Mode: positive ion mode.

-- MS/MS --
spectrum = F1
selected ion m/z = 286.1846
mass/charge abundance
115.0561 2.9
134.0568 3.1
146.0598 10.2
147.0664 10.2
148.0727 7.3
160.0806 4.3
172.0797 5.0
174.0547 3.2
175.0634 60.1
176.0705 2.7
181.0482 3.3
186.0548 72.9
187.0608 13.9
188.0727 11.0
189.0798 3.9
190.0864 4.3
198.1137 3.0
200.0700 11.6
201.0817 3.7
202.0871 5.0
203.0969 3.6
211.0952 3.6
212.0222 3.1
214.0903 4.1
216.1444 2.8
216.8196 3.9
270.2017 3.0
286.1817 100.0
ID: Reads as calcium adduct ion (CaC15H29NNa+). RT = 6.0 min

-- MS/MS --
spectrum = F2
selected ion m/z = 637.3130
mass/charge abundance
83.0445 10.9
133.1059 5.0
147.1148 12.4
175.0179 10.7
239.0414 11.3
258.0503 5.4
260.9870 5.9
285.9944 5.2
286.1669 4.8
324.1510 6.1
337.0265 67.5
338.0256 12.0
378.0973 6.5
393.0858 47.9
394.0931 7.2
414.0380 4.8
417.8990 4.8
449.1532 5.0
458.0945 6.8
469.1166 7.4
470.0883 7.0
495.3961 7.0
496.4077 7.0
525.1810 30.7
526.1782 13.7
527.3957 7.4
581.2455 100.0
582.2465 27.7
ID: Best ion formula, uncertain: C33H51O8P2+. RT = 6.2 min.
Candidates for C33H50O8P2 [M+H]+, with the chance of each: CC(C)(C)c1ccc(OP2(=O)OCC3(CO2)COP(=O)(Oc2ccc(C(C)(C)C)cc2C(C)(C)C)OC3)c(C(C)(C)C)c1: 0.47; something else: 0.53
Fragment ions: 260.9870: C12H7O3P2+; 393.0858: C15H23O8P2+; 449.1532: C19H31O8P2+ loss of C14H20; 469.1166: C21H27O8P2+ loss of C12H24; 525.1810: C25H35O8P2+ loss of C8H16; 581.2455: C29H43O8P2+ loss of C4H8

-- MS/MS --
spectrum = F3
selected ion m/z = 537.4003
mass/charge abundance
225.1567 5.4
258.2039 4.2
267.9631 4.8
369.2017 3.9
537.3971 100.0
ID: Best ion formula, uncertain: C29H53N4O5+. RT = 6.4 min.
Fragment ions: 225.1567: C7H21N4O4+; 258.2039: C14H28NO3+; 537.3971: C29H53N4O5+ precursor

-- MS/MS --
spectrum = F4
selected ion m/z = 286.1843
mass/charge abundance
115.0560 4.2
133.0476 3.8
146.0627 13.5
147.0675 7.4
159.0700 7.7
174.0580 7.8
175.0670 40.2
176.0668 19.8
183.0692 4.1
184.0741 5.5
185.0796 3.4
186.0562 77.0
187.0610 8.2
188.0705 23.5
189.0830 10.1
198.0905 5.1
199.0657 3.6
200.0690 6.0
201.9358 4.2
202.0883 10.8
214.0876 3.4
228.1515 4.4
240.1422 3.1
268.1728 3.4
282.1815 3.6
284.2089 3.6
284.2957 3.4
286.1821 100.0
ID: Reads as calcium adduct ion (CaC15H29NNa+). RT = 6.5 min

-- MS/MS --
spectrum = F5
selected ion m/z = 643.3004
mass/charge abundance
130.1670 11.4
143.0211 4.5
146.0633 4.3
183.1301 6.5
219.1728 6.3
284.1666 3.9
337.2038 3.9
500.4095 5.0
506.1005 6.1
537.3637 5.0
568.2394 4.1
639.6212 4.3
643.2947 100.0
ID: Best ion formula, uncertain: C33H50NaO7P2+. This ion alone may not settle the call. RT = 7.1 min

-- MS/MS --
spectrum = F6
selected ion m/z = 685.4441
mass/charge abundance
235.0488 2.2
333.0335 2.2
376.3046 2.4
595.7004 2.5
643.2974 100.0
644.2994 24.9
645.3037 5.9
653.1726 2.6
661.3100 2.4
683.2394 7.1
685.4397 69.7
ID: Best ion formula, uncertain: C42H63NaO4P+. This ion alone may not settle the call. Much of the strong signal is not assigned to this ion. RT = 7.1 min

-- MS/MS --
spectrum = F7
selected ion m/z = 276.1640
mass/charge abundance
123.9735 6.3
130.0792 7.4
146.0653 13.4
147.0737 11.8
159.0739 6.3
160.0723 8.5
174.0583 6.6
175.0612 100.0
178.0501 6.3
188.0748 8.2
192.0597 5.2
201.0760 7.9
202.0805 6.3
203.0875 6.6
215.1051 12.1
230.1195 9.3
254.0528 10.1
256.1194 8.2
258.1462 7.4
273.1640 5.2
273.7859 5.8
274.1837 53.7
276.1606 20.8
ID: Likely formula C16H21NO3 ([M+H]+, ion C16H22NO3+). Class: Quinolines and derivatives. RT = 7.5 min.
Candidates for C16H21NO3 [M+H]+, with the chance of each: 2-heptyl-1,3-dihydroxyquinolin-4-one, CCCCCCCc1c(O)c(=O)c2ccccc2n1O: 0.10; 3-hydroxy-2-(7-hydroxyheptyl)-1H-quinolin-4-one, OCCCCCCCc1nc2ccccc2c(O)c1O (in silico): 0.09; O=c1cc(CCCCCCCO)[nH]c2c(O)cccc12 (in silico): 0.03; something else: 0.78
Fragment ions: 178.0501: C9H8NO3+ loss of C7H14; 215.1051: C14H15O2+ loss of C2H7NO; 230.1195: C14H16NO2+ loss of C2H6O; 258.1462: C16H20NO2+ loss of H2O; 276.1606: C16H22NO3+ precursor

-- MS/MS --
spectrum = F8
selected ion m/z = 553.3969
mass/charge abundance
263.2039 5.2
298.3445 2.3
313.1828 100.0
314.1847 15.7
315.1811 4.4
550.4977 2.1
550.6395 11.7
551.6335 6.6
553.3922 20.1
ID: Best ion formula, uncertain: C30H58NaO5S+. This scan alone may not settle the call. RT = 7.6 min.
Candidates for C30H58O5S [M+Na]+, with the chance of each: Didodecyl 3,3'-sulphinylbispropionate, CCCCCCCCCCCCOC(=O)CC[S+]([O-])CCC(=O)OCCCCCCCCCCCC: 0.20; something else: 0.80
Fragment ions: 263.2039: C14H31O2S+; 553.3922: C30H58NaO5S+ precursor

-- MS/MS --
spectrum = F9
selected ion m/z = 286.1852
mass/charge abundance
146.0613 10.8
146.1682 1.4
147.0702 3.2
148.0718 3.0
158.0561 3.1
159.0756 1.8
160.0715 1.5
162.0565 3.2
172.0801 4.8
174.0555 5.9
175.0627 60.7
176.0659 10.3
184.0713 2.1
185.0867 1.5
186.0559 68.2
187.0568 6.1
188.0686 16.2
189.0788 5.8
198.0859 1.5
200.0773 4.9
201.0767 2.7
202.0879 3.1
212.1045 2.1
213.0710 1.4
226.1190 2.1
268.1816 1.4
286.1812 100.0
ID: Reads as calcium adduct ion (CaC15H29NNa+). RT = 7.8 min

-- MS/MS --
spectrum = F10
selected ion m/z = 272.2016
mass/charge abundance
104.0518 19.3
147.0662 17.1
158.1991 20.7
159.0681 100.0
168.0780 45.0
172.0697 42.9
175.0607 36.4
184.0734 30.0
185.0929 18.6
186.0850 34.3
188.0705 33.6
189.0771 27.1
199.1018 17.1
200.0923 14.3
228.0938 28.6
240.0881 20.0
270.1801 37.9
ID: Best ion formula, uncertain: C18H26NO+. This scan alone may not settle the call. RT = 8.0 min

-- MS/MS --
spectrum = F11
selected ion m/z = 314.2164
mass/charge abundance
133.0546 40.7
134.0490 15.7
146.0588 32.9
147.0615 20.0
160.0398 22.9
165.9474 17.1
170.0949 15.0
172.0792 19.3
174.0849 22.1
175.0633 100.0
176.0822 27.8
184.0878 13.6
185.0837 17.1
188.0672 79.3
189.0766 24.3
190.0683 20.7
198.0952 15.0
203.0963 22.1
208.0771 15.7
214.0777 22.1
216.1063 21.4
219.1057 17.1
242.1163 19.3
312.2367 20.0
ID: Reads as metal adduct ion. This scan alone may not settle the call. RT = 8.2 min

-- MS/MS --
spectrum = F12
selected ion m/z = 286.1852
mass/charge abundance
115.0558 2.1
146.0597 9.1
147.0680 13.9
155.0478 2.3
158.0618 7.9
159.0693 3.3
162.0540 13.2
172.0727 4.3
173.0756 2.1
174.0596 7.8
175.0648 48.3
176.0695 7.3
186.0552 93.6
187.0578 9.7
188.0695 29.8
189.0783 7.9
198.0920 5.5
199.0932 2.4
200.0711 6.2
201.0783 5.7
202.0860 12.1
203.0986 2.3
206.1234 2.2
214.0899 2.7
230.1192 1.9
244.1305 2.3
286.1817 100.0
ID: Reads as calcium adduct ion (CaC15H29NNa+). RT = 8.3 min

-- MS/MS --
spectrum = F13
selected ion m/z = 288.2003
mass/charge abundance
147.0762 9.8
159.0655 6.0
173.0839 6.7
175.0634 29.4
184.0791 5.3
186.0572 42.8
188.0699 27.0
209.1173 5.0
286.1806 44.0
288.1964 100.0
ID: Reads as magnesium adduct ion (MgC14H29N2ONa+). RT = 8.6 min

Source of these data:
Sample origin: Pseudomonas aeruginosa
Acquired on: microTOF LC
Genotype: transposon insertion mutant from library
Strain: PA14
Extract: ethyl acetate/methanol
Study: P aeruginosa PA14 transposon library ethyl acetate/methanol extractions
